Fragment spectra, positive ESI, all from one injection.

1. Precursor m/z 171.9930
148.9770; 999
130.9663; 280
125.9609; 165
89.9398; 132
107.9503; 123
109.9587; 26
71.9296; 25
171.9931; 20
Likely inorganic or metal-containing ion. Observed at 0.1 min.

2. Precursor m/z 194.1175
194.1174; 999 [precursor]
135.0439; 563 [C8H7O2+ loss of C3H9N]
58.0655; 181 [C3H8N+ loss of C8H8O2]
107.0492; 37 [C7H7O+ loss of C4H9NO]
170.9731; 13
84.9599; 12
142.9780; 12
[M]+ of C11H16NO2; best candidate, uncertain: (4-carboxyphenyl)methyl-trimethylazanium, C[N+](C)(C)Cc1ccc(C(=O)O)cc1. Observed at 0.6 min.
Structure candidates for C11H16NO2 [M]+, most likely first: 0.58 (4-carboxyphenyl)methyl-trimethylazanium, C[N+](C)(C)Cc1ccc(C(=O)O)cc1; 0.06 (3-carboxyphenyl)methyl-trimethylazanium, C[N+](C)(C)Cc1cccc(C(=O)O)c1; 0.36 not listed

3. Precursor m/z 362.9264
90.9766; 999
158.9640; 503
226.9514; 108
Probably not a sample metabolite as such: salt cluster ion, C5H5O10Na6+. Observed at 0.3 min.

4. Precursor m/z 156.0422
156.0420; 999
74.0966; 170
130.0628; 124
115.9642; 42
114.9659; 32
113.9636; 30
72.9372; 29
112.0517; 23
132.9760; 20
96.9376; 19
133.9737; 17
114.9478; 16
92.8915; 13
Mass differences fit CO2 to 112.0517. Observed at 0.3 min.

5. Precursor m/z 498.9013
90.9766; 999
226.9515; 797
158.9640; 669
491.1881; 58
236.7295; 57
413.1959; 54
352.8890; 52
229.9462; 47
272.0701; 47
Probably not a sample metabolite as such: salt cluster ion, C7H3O10F6Na6+. Observed at 0.3 min.

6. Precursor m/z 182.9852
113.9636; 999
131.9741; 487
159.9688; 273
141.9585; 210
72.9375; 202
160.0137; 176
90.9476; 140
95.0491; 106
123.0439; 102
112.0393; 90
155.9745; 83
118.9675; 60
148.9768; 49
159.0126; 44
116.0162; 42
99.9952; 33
Likely inorganic or metal-containing ion. Observed at 0.4 min.

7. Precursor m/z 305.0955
305.0955; 999 [precursor]
114.0007; 439 [C4H4NOS+ loss of C11H13NO2]
234.0213; 338 [C11H8NO3S+ loss of C4H9N]
211.0537; 335 [C9H11N2O2S+ loss of C6H6O]
178.0323; 269 [C9H8NOS+ loss of C6H9NO2]
277.1006; 210 [C14H17N2O2S+ loss of CO]
167.0810; 208 [C8H11N2O2+ loss of C7H6OS]
72.0810; 200 [C4H10N+]
137.0056; 166 [C7H5OS+ loss of C8H12N2O2]
122.0602; 159 [C7H8NO+ loss of C8H9NO2S]
180.0483; 142 [C9H10NOS+ loss of C6H7NO2]
183.0583; 119 [C8H11N2OS+ loss of C7H6O2]
216.1021; 93 [C13H14NO2+ loss of C2H3NOS]
252.0328; 86
111.0915; 86 [C6H11N2+ loss of C9H6O3S]
151.0867; 85 [C8H11N2O+ loss of C7H6O2S]
206.0273; 84 [C10H8NO2S+ loss of C5H9NO]
187.0866; 64 [C11H11N2O+ loss of C4H6O2S]
163.0211; 59 [C9H7OS+ loss of C6H10N2O2]
139.0863; 56 [C7H11N2O+ loss of C8H6O2S]
134.0361; 56 [C8H6O2+•]
128.0527; 51 [C6H10NS+ loss of C9H7NO3]
231.0774; 48
178.0464; 45
139.0206; 43 [C7H7OS+ loss of C8H10N2O2]
84.0808; 40 [C5H10N+]
107.0488; 40 [C7H7O+ loss of C8H10N2O2S]
169.0063; 39 [C6H5N2O2S+ loss of C9H12O]
173.0711; 36 [C10H9N2O+ loss of C5H8O2S]
208.0427; 36 [C10H10NO2S+ loss of C5H7NO]
94.0651; 35 [C6H8N+]
70.0654; 32 [C4H8N+]
133.0762; 31 [C8H9N2+ loss of C7H8O3S]
113.0342; 31 [C4H5N2O2+ loss of C11H12OS]
165.0489; 31 [C8H9N2S+ loss of C7H8O3]
82.0651; 31 [C5H8N+]
C15H17N2O3S+; most likely C15H16N2O3S as [M+H]+. No structure assigned. Observed at 0.6 min.

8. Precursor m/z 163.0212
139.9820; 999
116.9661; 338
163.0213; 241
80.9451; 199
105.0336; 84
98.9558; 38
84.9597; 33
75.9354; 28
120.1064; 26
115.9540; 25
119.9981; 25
Likely inorganic or metal-containing ion. Observed at 0.6 min.

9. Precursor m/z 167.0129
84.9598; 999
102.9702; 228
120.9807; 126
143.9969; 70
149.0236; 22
Likely inorganic or metal-containing ion. Observed at 0.1 min.

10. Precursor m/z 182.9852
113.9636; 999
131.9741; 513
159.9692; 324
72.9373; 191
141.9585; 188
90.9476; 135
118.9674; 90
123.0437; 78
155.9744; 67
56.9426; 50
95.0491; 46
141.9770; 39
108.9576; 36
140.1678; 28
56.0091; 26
Likely inorganic or metal-containing ion. Observed at 0.0 min.

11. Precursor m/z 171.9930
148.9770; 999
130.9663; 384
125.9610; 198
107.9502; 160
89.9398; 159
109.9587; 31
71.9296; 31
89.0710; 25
Likely inorganic or metal-containing ion. Observed at 0.5 min.

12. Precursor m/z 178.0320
178.0323; 999 [precursor]
119.0492; 445 [C8H7O+ loss of CHNS]
58.0655; 175
91.0542; 124 [C7H7+ loss of C2HNOS]
131.9742; 97
172.9415; 79
56.9652; 69
134.0601; 60 [C8H8NO+ loss of CS]
67.0981; 54
94.9241; 50
C9H8NOS+; most likely C9H7NOS as [M+H]+. No structure assigned. This scan alone may not settle the call. Observed at 0.6 min.
Structure candidates for C9H7NOS [M+H]+, most likely first: 0.13 3-methylbenzoyl isothiocyanate, Cc1cccc(C(=O)N=C=S)c1; 0.06 4-isothiocyanato-2,3-dihydro-1-benzofuran, S=C=Nc1cccc2c1CCO2; 0.04 2-methylbenzoyl isothiocyanate, Cc1ccccc1C(=O)N=C=S; 0.04 4-methylbenzoyl isothiocyanate, Cc1ccc(C(=O)N=C=S)cc1; 0.73 not listed

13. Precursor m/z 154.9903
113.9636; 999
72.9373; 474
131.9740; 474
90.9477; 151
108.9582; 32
Likely inorganic or metal-containing ion. Observed at 0.4 min.

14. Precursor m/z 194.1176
194.1174; 999 [precursor]
135.0439; 540 [C8H7O2+ loss of C3H9N]
58.0656; 179 [C3H8N+ loss of C8H8O2]
107.0490; 17
171.0382; 15
[M]+ of C11H16NO2; best candidate, uncertain: (4-carboxyphenyl)methyl-trimethylazanium, C[N+](C)(C)Cc1ccc(C(=O)O)cc1. Observed at 0.0 min.
Structure candidates for C11H16NO2 [M]+, most likely first: 0.58 (4-carboxyphenyl)methyl-trimethylazanium, C[N+](C)(C)Cc1ccc(C(=O)O)cc1; 0.06 (3-carboxyphenyl)methyl-trimethylazanium, C[N+](C)(C)Cc1cccc(C(=O)O)c1; 0.36 not listed

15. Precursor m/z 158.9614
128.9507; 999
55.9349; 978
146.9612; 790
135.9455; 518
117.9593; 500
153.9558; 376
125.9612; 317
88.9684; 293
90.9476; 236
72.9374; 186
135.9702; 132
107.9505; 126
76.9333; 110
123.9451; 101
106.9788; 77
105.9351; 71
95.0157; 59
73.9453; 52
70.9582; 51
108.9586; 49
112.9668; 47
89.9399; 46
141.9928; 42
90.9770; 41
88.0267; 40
Likely inorganic or metal-containing ion. Observed at 0.0 min.

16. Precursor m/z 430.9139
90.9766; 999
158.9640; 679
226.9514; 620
Probably not a sample metabolite as such: salt cluster ion, C6H6O12Na7+. Observed at 0.3 min.

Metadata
Instrument: Q Exactive
Sample: material: drug tablet or capsule; treatment: Amoxicillin; extract: methanol-water (1:1); drug class: beta-lactam; method: C18 reverse phase, positive ESI, Q Exactive
Project: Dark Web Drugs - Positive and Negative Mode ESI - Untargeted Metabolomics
Tags: drugs, dark web, untargeted metabolomics
